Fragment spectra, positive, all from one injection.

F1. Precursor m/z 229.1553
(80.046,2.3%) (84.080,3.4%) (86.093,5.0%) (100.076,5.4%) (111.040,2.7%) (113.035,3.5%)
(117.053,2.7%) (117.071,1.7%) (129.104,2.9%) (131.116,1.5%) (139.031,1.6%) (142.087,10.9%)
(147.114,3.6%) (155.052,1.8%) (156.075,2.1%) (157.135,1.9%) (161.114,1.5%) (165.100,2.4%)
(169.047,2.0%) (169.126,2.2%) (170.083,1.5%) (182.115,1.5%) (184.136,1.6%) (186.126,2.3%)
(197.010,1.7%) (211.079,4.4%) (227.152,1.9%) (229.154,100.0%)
Best ion formula, uncertain: C11H21N2O3+. The call may need more than this one scan. RT 0.7 min.

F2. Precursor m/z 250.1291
(75.059,4.5%) (84.043,8.0%) (96.044,5.5%)[C5H6NO+] (99.042,9.2%) (110.022,5.4%) (120.080,4.5%)[C8H10N+]
(124.075,4.4%)[C7H10NO+] (126.055,61.4%)[C6H8NO2+] (129.048,6.8%) (129.097,9.2%) (130.052,4.6%) (136.078,8.4%)
(138.054,60.4%)[C7H8NO2+] (144.065,50.7%)[C6H10NO3+] (150.056,5.9%)[C8H8NO2+] (153.037,7.6%) (168.068,25.8%) (186.078,42.5%)
(187.074,5.5%) (190.054,6.2%) (200.997,4.6%) (204.058,5.9%) (204.088,100.0%) (205.093,9.1%)
(216.137,4.7%) (221.102,5.0%)[C9H17O6+ (loss of CH3N)] (232.155,4.7%) (243.168,5.3%)
Composition C10H20NO6+; not identified further. Class: Organooxygen compounds. A better scan would help confirm this. RT 0.7 min.

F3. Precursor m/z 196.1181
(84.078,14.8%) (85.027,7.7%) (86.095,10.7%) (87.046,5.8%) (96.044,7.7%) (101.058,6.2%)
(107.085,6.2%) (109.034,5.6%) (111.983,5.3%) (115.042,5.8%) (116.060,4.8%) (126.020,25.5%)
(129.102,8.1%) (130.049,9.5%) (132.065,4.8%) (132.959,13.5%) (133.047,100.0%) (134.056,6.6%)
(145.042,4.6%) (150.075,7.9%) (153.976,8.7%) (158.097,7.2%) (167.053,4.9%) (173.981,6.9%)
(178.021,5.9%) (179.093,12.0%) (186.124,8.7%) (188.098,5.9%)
Best ion formula, uncertain: C7H18NO5+. A better scan would help confirm this. RT 0.7 min.

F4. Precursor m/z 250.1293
(84.042,7.9%) (85.007,4.8%) (86.094,3.5%) (96.040,4.4%) (98.058,4.5%) (102.039,3.5%)
(120.080,6.8%) (126.054,49.4%)[C6H8NO2+] (127.038,9.7%)[C6H7O3+] (136.076,5.3%)[C8H10NO+] (137.993,3.6%) (138.054,50.5%)[C7H8NO2+]
(144.039,4.6%) (144.066,15.4%)[C6H10NO3+] (150.056,5.5%) (167.099,3.7%) (168.068,15.7%) (169.067,9.2%)
(170.038,3.8%) (182.054,4.6%) (186.075,43.5%)[C8H12NO4+ (loss of C2H8O2)] (187.080,6.9%) (203.046,4.6%) (204.087,100.0%)[C8H14NO5+ (loss of C2H6O)]
(205.093,7.5%) (205.129,3.5%) (232.113,5.1%) (232.160,3.8%)
Composition C10H20NO6+; not identified further. A better scan would help confirm this. RT 0.7 min.
Candidates for C10H19NO6 [M+H]+, with the chance of each: CCOC1OC(CO)C(O)C(O)C1NC(C)=O (25%); COC1OC(CO)C(O)C(OC)C1NC(C)=O (13%); other (62%)

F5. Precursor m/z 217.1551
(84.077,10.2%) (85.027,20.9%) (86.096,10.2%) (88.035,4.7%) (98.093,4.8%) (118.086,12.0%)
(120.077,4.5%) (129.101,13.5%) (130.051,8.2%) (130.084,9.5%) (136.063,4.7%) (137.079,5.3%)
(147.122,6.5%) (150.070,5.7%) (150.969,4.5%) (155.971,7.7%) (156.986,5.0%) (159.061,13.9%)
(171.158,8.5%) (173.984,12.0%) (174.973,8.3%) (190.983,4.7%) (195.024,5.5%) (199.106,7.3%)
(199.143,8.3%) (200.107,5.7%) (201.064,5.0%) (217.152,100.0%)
Precursor loses H2O to 199.143. Low-mass fragments fit 118.086 C5H12NO2+, 86.096 C5H12N+. Often a marker: 86.096 (leucine or isoleucine immonium); isomers are possible. RT 0.7 min.

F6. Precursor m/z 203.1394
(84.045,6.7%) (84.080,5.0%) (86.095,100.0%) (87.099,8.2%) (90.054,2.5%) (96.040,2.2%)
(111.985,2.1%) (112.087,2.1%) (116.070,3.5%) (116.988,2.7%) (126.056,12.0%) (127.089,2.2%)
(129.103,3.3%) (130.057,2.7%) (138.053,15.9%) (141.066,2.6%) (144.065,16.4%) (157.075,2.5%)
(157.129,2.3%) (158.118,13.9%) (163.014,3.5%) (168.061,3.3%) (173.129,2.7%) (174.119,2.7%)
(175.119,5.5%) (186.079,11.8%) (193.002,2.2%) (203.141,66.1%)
Precursor loses CH3NO to 158.118, C3H9N to 144.065. Low-mass fragments fit 158.118 C8H16NO2+, 144.065 C6H10NO3+, 84.045 C4H6NO+. RT 0.7 min.

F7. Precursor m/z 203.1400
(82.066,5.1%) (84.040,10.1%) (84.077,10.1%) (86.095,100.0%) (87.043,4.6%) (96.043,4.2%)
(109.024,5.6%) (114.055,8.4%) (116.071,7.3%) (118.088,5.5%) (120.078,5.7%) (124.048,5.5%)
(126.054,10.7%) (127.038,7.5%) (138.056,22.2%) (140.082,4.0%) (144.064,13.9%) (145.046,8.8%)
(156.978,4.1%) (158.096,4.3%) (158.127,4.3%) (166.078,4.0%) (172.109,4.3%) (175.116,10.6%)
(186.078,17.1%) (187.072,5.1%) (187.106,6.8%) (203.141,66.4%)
Low-mass fragments fit 116.071 C5H10NO2+, 114.055 C5H8NO2+. RT 0.7 min.

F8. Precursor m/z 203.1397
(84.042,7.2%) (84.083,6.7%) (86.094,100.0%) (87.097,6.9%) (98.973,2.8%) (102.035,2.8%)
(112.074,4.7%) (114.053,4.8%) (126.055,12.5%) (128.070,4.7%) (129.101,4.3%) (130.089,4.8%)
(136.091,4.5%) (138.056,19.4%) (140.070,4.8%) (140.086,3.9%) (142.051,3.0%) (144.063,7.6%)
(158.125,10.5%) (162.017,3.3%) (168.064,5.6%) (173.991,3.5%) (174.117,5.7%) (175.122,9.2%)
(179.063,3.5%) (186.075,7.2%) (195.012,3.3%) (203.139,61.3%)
Composition C9H19N2O3+; not identified further. A better scan would help confirm this. Much of the strong signal is not assigned to this ion. RT 0.7 min.

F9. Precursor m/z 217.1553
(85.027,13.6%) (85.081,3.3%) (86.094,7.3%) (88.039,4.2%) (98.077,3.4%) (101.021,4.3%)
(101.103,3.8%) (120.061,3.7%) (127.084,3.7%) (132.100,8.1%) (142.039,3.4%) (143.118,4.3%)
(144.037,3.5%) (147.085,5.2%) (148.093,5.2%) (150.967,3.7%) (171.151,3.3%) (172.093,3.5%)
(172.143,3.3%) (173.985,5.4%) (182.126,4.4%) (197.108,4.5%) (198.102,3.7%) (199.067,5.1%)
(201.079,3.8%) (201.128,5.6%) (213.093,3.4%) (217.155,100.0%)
Best ion formula, uncertain: C10H21N2O3+. A better scan would help confirm this. RT 0.7 min.

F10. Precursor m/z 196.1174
(84.043,2.9%) (84.078,2.9%) (85.027,2.8%) (85.082,3.8%) (86.096,5.4%)[C5H12N+] (96.044,4.3%)[C5H6NO+]
(101.058,6.3%) (103.034,3.0%) (115.036,4.4%) (115.051,3.7%) (126.020,16.0%) (126.074,2.9%)
(127.084,3.1%) (129.079,2.7%) (129.101,7.2%) (130.049,6.5%)[C5H8NO3+ (loss of C2H10O2)] (130.088,3.4%) (133.050,100.0%)[C5H9O4+ (loss of C2H9NO)]
(143.073,3.7%) (150.078,18.7%) (155.973,11.0%) (156.074,3.3%) (163.040,3.4%) (170.098,2.9%)
(172.120,3.2%) (173.981,7.9%) (179.093,13.3%) (187.106,3.6%)
Best ion formula, uncertain: C7H18NO5+. A better scan would help confirm this. RT 0.7 min.
Candidates for C7H14O5 [M+NH4]+, with the chance of each: 2-ethoxy-4-(hydroxymethyl)oxolane-3,4-diol, CCOC1OCC(O)(CO)C1O (10%); 2-ethoxyoxane-3,4,5-triol, CCOC1OCC(O)C(O)C1O (5%); 5-(ethoxymethyl)oxolane-2,3,4-triol, CCOCC1OC(O)C(O)C1O (3%); other (82%)

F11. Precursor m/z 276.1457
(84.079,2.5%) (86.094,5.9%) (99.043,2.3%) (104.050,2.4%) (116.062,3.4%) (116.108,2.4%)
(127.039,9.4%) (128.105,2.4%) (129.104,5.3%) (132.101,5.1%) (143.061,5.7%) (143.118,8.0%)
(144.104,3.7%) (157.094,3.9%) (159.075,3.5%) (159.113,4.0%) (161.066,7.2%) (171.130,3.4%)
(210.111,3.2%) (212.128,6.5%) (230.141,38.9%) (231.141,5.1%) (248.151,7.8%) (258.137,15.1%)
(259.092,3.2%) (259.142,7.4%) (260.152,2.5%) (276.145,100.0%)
Best ion formula, uncertain: C12H22NO6+. A better scan would help confirm this. RT 0.7 min.

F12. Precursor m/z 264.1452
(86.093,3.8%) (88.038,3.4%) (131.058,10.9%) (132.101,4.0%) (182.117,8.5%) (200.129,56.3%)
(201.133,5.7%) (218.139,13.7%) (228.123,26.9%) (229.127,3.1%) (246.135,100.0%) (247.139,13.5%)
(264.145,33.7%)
C11H22NO6+; most likely C11H21NO6 as [M+H]+. No structure assigned. RT 0.7 min.

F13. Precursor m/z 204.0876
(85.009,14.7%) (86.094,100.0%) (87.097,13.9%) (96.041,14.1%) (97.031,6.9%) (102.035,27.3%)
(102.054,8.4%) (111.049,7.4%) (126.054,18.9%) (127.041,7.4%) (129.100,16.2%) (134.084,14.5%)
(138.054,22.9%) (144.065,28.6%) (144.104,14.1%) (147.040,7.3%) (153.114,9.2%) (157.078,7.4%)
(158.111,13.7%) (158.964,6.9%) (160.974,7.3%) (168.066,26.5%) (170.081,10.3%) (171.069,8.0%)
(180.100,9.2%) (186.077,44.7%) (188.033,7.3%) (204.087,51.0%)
Best ion formula, uncertain: C8H14NO5+. RT 0.7 min.

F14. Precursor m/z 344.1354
(116.069,9.3%) (119.049,4.7%)[C8H7O+] (120.067,6.0%) (127.037,6.0%) (129.102,11.4%) (130.052,6.3%)
(136.076,11.8%)[C8H10NO+] (143.056,6.1%) (143.116,6.4%) (147.044,7.7%)[C9H7O2+] (147.079,10.5%)[C10H11O+] (148.075,7.1%)[C9H10NO+]
(163.063,7.9%) (164.063,4.5%) (165.054,13.6%)[C9H9O3+] (182.078,7.3%) (187.143,13.1%) (194.079,6.8%)
(195.080,4.8%)[C14H11O+] (228.137,6.3%) (280.119,27.0%)[C14H18NO5+ (loss of CH2O2 + H2O)] (308.113,16.1%)[C15H18NO6+ (loss of 2 H2O)] (309.122,5.6%) (326.123,100.0%)[C15H20NO7+ (loss of H2O)]
(327.128,14.3%) (328.140,5.9%) (342.167,11.4%) (344.135,20.4%)[C15H22NO8+ (precursor)]
C15H22NO8+; most likely C15H21NO8 as [M+H]+. No structure assigned. A better scan would help confirm this. RT 0.7 min.

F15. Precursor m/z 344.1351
(116.072,8.6%) (119.052,4.1%) (123.043,7.2%)[C7H7O2+] (132.108,5.1%) (136.077,5.7%) (145.057,5.7%)
(147.045,5.9%) (147.078,5.9%) (148.076,12.0%)[C9H10NO+] (160.073,4.9%) (161.071,7.2%) (165.055,8.6%)[C9H9O3+]
(171.108,4.7%) (178.088,4.1%) (182.085,17.1%) (194.078,9.3%) (213.162,5.4%) (227.103,6.4%)
(280.119,29.0%)[C14H18NO5+ (loss of CH2O2 + H2O)] (307.100,4.7%) (308.117,23.9%) (309.111,4.4%) (326.125,100.0%)[C15H20NO7+ (loss of H2O)] (327.126,34.0%)
(342.120,10.6%) (342.144,8.8%) (342.218,5.4%) (344.134,25.3%)[C15H22NO8+ (precursor)]
C15H22NO8+; most likely C15H21NO8 as [M+H]+. No structure assigned. Class: Carboxylic acids and derivatives. A better scan would help confirm this. RT 0.7 min.
Candidates for C15H21NO8 [M+H]+, with the chance of each: N-(1-deoxy-fructopyranos-1-yl)-tyrosine betaine, O=C(O)C(Cc1ccc(O)cc1)NCC1(O)OCC(O)C(O)C1O (23%); N-Fructosyl tyrosine, O=C(O)C(Cc1ccc(O)cc1)NCC1(O)OC(CO)C(O)C1O (15%); other (62%)

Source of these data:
Organism or sample type: Mus musculus
Acquired on: maXis
Strain: C57Bl/6
Antibiotics: none
Time: 11 months
Method: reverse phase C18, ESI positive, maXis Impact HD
Treatment: normal chow diet
Material: feces
Extract: ethanol-water (9:1)
Genotype: Iga knockout
Health: no IgA
Study: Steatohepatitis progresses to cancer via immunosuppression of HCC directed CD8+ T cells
